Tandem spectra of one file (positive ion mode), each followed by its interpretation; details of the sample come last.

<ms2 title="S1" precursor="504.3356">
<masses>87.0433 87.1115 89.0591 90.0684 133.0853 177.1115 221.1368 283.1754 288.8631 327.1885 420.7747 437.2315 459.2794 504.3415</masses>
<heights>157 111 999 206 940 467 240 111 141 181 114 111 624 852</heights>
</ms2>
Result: Low-mass fragments fit 89.0591 C4H9O2+, 87.0433 C4H7O2+. Commonly read as 89.0591 (polyethylene glycol unit), though other structures fit. It comes off at 1.1 min.

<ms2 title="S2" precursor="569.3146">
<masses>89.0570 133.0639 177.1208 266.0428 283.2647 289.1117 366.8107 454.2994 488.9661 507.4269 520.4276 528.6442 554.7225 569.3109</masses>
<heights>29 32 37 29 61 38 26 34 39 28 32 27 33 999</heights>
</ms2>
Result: Ion formula C24H50NaO13+; adduct and structure open. This ion alone may not settle the call. It comes off at 1.5 min.

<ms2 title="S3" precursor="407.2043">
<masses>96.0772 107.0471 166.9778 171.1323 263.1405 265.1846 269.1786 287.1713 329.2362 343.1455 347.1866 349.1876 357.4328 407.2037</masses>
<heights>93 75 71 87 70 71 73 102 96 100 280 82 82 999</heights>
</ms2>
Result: No confident match or formula. It comes off at 3.4 min.

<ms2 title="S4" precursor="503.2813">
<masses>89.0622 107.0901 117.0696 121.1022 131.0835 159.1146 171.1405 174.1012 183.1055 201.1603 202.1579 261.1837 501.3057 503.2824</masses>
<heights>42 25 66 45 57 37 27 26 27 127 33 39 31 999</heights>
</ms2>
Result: Low-mass fragments fit 117.0696 C9H9+. It comes off at 3.7 min.

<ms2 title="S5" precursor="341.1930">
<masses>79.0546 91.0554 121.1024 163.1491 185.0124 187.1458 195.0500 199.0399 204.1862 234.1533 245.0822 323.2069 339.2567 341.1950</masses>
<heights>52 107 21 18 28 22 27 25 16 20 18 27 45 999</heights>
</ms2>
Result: Tentative composition C16H30NaO6+. This ion alone may not settle the call. It comes off at 4.0 min.

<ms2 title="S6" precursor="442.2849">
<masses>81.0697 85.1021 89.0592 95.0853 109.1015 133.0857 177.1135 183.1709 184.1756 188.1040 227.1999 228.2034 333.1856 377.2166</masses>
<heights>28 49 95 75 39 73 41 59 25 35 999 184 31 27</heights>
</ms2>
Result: Low-mass fragments fit 95.0853 C7H11+, 89.0592 C4H9O2+. It comes off at 4.3 min.

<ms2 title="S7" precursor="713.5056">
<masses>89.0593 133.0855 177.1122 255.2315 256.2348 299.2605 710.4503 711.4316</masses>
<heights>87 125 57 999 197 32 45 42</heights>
<label>"C4H9O2+" "C6H13O3+" "C8H17O4+" "C16H31O2+" "" "" "" ""</label>
</ms2>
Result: [M+H]+ of C36H72O13; probably CCCCCCCCCCCCCC(=O)OCCOCCOCCOCCOCCOCCOCCOCCOCCOCCOCCO or a near isomer. It comes off at 5.0 min.
Possible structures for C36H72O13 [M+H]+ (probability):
CCCCCCCCCCCCCC(=O)OCCOCCOCCOCCOCCOCCOCCOCCOCCOCCOCCO: 71%
other: 29%

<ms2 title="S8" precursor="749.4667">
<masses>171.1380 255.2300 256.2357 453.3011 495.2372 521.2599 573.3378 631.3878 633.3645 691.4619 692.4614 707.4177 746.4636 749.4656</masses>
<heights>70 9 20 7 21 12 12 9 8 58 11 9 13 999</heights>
<label>"C10H19O2+" "C16H31O2+" "" "" "" "C24H41O12+" "" "C29H59O14+" "C35H53O10+" "C36H67O12+" "" "C35H63O14+" "" "C38H69O14+ (precursor)"</label>
</ms2>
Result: Tentative composition C38H69O14+. It comes off at 5.0 min.

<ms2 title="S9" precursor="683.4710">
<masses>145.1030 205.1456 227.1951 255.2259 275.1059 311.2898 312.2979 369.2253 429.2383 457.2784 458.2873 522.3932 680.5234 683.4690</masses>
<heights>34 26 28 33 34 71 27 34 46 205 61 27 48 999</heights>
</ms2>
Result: Not annotated. It comes off at 7.6 min.

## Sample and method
Organism: Homo sapiens
Instrument: maXis
Sample: method: maXis QTOF LC-MS
Data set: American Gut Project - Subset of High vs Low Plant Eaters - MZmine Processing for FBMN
